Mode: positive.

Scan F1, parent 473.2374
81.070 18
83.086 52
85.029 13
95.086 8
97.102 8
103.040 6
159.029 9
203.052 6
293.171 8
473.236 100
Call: Small ions: 159.029 C6H7O5+, 95.086 C7H11+, 83.086 C6H11+. Eluted at 186 s.

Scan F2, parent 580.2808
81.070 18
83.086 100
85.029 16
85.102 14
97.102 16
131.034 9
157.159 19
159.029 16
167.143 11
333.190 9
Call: Ion formula probably C22H46NO16+. Estimated probability 0.50. Eluted at 187 s.

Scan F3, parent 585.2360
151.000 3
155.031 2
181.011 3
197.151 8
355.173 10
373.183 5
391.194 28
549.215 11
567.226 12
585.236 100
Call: Ion formula probably C22H42NaO16+. Another ion of the same compound would help confirm this. Estimated probability 0.80. Eluted at 187 s.

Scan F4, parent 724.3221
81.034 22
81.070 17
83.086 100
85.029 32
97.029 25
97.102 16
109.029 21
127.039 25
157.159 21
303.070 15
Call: Tentative formulas, best first: C41H46N3O9+ (91% of fragment height). Small ions: 97.029 C5H5O2+, 85.029 C4H5O2+, 83.086 C6H11+. Eluted at 189 s.

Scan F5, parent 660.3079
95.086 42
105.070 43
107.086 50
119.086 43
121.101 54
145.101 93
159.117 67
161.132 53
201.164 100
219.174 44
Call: Tentative formulas, best first: C27H50NO17+ (92% of fragment height); C38H47NO7P+ (92% of fragment height). Small ions: 159.117 C12H15+, 145.101 C11H13+, 121.101 C9H13+. Eluted at 189 s.

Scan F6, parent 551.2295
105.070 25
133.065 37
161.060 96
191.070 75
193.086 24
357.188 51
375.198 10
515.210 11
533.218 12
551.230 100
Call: Ion formula probably C22H40NaO14+. A better scan would help confirm this. Estimated probability 0.65. Eluted at 190 s.

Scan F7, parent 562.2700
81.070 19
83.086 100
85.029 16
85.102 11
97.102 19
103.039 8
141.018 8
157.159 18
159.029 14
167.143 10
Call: Ion C22H44NO15+, likely [M+NH4]+ of C22H40O15; structure open. Estimated probability 0.82. Eluted at 194 s.

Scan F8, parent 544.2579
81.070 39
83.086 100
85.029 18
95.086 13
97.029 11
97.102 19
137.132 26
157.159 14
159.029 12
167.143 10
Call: Ion formula probably C22H42NO14+. Another ion of the same compound would help confirm this. Estimated probability 0.62. Eluted at 194 s.

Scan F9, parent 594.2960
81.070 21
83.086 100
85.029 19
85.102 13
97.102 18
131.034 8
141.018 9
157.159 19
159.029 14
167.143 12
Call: Ion formula probably C23H48NO16+. Another ion of the same compound would help confirm this. Estimated probability 0.75. Eluted at 195 s.

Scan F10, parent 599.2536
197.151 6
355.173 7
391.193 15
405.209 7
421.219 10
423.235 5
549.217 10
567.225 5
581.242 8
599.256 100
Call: Unknown. Eluted at 197 s.

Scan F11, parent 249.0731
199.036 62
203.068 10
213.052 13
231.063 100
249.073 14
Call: [M+Na]+ of C11H14O5; best candidate, uncertain: Genipin, COC(=O)C1=COC(O)C2C(CO)=CCC12. Class: Prenol lipids. Estimated probability 0.58. Eluted at 198 s.
Chance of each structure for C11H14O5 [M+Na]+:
  58% Genipin, COC(=O)C1=COC(O)C2C(CO)=CCC12
  7% COC(=O)C1=C2CCC(C)=C2C(O)OC1O
  35% none of these

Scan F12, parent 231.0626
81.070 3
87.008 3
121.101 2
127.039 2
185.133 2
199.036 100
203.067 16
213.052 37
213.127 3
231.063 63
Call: Ion formula probably C11H12NaO4+. Estimated probability 0.67. Eluted at 198 s.

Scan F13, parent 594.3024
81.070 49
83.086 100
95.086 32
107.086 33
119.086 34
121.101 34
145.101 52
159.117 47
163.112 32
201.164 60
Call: Tentative formulas, best first: C27H49NO11P+ (100% of fragment height); C29H44N3O10+ (100% of fragment height). Small ions: 145.101 C11H13+, 83.086 C6H11+, 81.070 C6H9+. Eluted at 199 s.

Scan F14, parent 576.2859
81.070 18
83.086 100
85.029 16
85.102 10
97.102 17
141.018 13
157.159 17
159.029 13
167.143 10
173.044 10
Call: Ion C23H46NO15+, likely [M+NH4]+ of C23H42O15; structure open. Estimated probability 0.77. Eluted at 204 s.

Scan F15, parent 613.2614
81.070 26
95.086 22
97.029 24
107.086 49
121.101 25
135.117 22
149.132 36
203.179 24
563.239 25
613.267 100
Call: Small ions: 149.132 C11H17+, 107.086 C8H11+, 81.070 C6H9+. Eluted at 205 s.

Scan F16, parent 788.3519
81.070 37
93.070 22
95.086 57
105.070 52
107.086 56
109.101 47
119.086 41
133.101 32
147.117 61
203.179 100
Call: Small ions: 147.117 C11H15+, 107.086 C8H11+, 95.086 C7H11+. Eluted at 207 s.

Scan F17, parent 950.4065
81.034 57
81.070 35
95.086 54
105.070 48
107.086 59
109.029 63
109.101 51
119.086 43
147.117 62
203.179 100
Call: Small ions: 147.117 C11H15+, 109.029 C6H5O2+, 107.086 C8H11+. Eluted at 207 s.

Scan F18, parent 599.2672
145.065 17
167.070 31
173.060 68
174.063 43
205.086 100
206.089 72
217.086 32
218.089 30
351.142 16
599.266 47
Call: Ion formula probably C27H44NaO13+. A better scan would help confirm this. Estimated probability 0.78. Eluted at 207 s.

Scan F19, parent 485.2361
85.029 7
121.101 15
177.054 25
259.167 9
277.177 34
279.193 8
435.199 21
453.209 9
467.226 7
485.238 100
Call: Ion formula probably C24H37O10+. A better scan would help confirm this. Eluted at 210 s.

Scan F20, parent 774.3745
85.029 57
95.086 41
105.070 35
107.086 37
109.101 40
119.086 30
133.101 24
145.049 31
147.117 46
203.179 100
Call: Ion formula probably C33H60NO19+. Another ion of the same compound would help confirm this. Estimated probability 0.77. Eluted at 210 s.

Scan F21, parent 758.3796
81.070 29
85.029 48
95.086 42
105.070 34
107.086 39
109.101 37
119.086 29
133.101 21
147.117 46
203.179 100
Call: Ion formula probably C33H60NO18+. Another ion of the same compound would help confirm this. Estimated probability 0.72. Eluted at 213 s.

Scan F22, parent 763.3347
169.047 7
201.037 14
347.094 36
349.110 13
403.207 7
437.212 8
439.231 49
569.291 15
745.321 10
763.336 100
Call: Fragment formulas: 439.231 C21H36NaO8+, 403.207 C30H27O+, 349.110 C12H22NaO10+, 347.094 C12H20NaO10+, 201.037 C6H10NaO6+, 169.047 C6H10NaO4+. Ion C33H56NaO18+, likely [M+Na]+ of C33H56O18; structure open. Estimated probability 0.71. Eluted at 213 s.

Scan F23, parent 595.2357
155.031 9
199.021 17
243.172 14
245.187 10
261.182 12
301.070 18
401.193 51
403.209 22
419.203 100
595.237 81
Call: Ion formula probably C27H40NaO13+. Another ion of the same compound would help confirm this. Estimated probability 0.75. Eluted at 215 s.

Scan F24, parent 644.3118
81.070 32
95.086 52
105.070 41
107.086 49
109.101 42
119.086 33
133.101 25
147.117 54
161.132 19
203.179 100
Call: Ion formula probably C27H50NO16+. Another ion of the same compound would help confirm this. Estimated probability 0.75. Eluted at 215 s.

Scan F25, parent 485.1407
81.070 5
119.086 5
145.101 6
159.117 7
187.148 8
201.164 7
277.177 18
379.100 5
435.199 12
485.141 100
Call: Ion formula probably C23H26NaO10+. Another ion of the same compound would help confirm this. Estimated probability 0.59. Eluted at 222 s.

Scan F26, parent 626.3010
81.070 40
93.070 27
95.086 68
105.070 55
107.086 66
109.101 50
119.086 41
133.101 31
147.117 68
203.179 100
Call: Ion C27H48NO15+, likely [M+NH4]+ of C27H44O15; structure open. Estimated probability 0.77. Eluted at 223 s.

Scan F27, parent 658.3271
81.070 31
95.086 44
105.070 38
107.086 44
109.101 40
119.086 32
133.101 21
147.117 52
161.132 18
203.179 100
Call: Peaks explained: 203.179 C15H23+, 147.117 C11H15+, 109.101 C8H13+, 107.086 C8H11+, 105.070 C8H9+, 95.086 C7H11+. Ion formula probably C28H52NO16+. Estimated probability 0.50. Eluted at 224 s.

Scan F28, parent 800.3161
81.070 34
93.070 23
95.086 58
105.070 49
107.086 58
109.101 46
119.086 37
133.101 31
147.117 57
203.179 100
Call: Small ions: 147.117 C11H15+, 107.086 C8H11+, 95.086 C7H11+. Eluted at 225 s.

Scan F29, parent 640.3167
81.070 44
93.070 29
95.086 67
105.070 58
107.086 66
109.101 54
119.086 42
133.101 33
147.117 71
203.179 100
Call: Ion C28H50NO15+, likely [M+NH4]+ of C28H46O15; structure open. Another ion of the same compound would help confirm this. Estimated probability 0.72. Eluted at 226 s.

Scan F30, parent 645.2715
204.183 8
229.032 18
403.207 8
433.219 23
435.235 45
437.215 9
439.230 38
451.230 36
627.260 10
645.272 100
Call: Ion formula probably C28H46NaO15+. Estimated probability 0.78. Eluted at 226 s.

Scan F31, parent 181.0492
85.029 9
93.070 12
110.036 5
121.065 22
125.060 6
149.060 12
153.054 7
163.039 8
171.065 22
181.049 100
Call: [M+H-H2O]+ of C9H10O5; best candidate, uncertain: Syringic acid, COc1cc(C(=O)O)cc(OC)c1O. Estimated probability 0.54. Eluted at 227 s.
Chance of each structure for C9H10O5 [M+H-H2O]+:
  54% Syringic acid, COc1cc(C(=O)O)cc(OC)c1O
  5% 3-Hydroxy-4,5-dimethoxybenzoic acid, COc1cc(C(=O)O)cc(O)c1OC
  41% none of these

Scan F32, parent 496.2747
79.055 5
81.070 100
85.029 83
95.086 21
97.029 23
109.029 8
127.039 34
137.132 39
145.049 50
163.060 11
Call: [M+NH4]+ of C22H38O11; a weak lead is Jasminoside N, CC(C)=CCCC(C)=CCOC1OC(COC2OC(CO)C(O)C(O)C2O)C(O)C(O)C1O or something close to it. Class: Prenol lipids. Estimated probability 0.51. Eluted at 228 s.
Chance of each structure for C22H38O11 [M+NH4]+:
  12% Jasminoside N, CC(C)=CCCC(C)=CCOC1OC(COC2OC(CO)C(O)C(O)C2O)C(O)C(O)C1O
  9% C=CC(C)(CCC=C(C)C)OC1OC(CO)C(OC2OC(CO)C(O)C(O)C2O)C(O)C1O
  6% CC(C)=CCCC(C)=CCOC1OC(CO)C(OC2OC(CO)C(O)C(O)C2O)C(O)C1O
  3% C=CC(C)(CCC=C(C)C)OC1OC(COC2OC(CO)C(O)C(O)C2O)C(O)C(O)C1O (in silico)
  70% none of these

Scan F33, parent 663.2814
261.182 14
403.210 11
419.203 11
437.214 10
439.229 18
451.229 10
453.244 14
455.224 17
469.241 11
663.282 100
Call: Ion formula probably C28H48NaO16+. Another ion of the same compound would help confirm this. Estimated probability 0.59. Eluted at 228 s.

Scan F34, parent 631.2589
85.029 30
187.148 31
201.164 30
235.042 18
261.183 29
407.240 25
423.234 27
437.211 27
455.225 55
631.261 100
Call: Small ions: 85.029 C4H5O2+. Eluted at 230 s.

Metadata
Sample origin: Stachytarpheta cayennensis
Instrument: Q Exactive
Material: plant
Extract: methanol-water (4:1)
Method: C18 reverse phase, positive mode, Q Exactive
Latitude and longitude as deposited: 21.59 N, 157.96 W
Data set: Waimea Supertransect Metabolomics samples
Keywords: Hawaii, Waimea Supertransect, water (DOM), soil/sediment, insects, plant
